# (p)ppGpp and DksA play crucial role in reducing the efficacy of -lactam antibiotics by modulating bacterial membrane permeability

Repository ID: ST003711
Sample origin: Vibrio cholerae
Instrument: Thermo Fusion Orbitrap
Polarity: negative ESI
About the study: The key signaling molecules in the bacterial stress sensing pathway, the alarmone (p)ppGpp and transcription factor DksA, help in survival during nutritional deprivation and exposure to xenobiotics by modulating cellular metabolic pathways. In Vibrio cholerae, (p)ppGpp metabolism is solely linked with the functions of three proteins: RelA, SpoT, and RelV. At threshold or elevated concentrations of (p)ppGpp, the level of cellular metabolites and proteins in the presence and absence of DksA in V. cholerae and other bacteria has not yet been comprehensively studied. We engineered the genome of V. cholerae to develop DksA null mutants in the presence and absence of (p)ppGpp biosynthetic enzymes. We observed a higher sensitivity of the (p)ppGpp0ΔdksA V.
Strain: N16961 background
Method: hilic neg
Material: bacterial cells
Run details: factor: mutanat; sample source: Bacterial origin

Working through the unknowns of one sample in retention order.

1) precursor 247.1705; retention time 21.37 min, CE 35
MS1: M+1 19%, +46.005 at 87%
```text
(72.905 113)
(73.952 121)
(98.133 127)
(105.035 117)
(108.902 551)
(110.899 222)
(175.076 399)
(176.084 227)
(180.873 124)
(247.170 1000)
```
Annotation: Ion formula probably C16H23O2-.

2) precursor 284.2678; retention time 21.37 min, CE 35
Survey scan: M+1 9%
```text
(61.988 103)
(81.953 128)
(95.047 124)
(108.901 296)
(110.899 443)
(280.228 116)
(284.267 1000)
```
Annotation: Composition C18H35O2-; not identified further. The selected precursor is its M+1 isotope peak.

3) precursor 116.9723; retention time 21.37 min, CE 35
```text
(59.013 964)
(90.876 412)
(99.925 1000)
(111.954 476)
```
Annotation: Reads as inorganic or metal-containing ion.

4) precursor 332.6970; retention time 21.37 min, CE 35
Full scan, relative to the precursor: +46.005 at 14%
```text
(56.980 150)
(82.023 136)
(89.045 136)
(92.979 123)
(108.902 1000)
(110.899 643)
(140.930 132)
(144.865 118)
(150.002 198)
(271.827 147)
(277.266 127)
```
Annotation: Reads as inorganic or metal-containing ion.

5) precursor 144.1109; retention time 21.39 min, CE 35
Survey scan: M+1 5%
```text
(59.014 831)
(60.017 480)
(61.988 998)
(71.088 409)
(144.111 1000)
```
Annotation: Composition C8H15O2-; not identified further. The selected precursor is its M+1 isotope peak.

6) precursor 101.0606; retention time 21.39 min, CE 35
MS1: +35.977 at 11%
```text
(52.068 114)
(54.990 150)
(59.014 1000) C2H3O2- loss of C3H6
(60.017 212)
(101.060 207) C5H9O2- precursor
```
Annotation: Likely formula C5H10O2 ([M-H]-, ion C5H9O2-). This scan alone may not settle the call.

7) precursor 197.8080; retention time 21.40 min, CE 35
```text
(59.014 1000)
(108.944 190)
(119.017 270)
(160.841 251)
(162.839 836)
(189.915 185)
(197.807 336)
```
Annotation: Reads as inorganic or metal-containing ion. This scan alone may not settle the call.

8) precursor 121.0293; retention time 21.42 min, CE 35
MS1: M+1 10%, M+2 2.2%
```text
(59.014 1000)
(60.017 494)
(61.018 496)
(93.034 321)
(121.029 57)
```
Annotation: Likely formula C7H6O2 ([M-H]-, ion C7H5O2-).

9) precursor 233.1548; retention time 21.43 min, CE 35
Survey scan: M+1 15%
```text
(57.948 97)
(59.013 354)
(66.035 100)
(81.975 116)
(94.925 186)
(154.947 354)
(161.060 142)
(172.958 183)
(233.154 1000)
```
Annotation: Composition C15H21O2-; not identified further. This scan alone may not settle the call.

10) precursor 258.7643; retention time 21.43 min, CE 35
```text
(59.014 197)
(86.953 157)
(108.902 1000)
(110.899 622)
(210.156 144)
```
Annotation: Reads as inorganic or metal-containing ion.

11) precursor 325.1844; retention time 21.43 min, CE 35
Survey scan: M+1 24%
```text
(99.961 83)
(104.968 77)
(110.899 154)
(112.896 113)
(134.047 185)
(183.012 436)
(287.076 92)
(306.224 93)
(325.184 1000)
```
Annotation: Ion formula probably C18H29O3S-. This scan alone may not settle the call.

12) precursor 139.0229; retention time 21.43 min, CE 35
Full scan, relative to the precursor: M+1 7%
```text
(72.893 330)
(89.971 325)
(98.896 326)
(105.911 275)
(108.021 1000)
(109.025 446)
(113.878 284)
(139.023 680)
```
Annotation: Composition C6H4NO3-; not identified further. The selected precursor is its M+1 isotope peak.

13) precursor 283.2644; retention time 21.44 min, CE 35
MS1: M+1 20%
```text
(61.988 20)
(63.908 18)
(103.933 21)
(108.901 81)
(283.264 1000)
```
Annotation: Ion formula probably C18H35O2-.

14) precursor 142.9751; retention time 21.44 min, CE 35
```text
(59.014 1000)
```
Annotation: Ion formula probably C2H4ClO5-. Another ion of the same compound would help confirm this. The spectrum may be mixed.

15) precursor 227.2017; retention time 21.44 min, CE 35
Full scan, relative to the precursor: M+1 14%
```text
(59.014 643) C2H3O2-
(101.116 81)
(164.075 80)
(166.983 132)
(227.201 1000) C14H27O2- precursor
```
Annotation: Likely formula C14H28O2 ([M-H]-, ion C14H27O2-).
Structure candidates for C14H28O2 [M-H]-, most likely first: Dodecyl acetate, CCCCCCCCCCCCOC(C)=O (0.25); dodecan-6-yl acetate, CCCCCCC(CCCCC)OC(C)=O (0.04); 10-methylundecyl acetate, CC(=O)OCCCCCCCCCC(C)C (0.03); none of these (0.68)

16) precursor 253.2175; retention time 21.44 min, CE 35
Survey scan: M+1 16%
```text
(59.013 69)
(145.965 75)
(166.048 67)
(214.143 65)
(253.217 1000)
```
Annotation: Ion formula probably C16H29O2-.
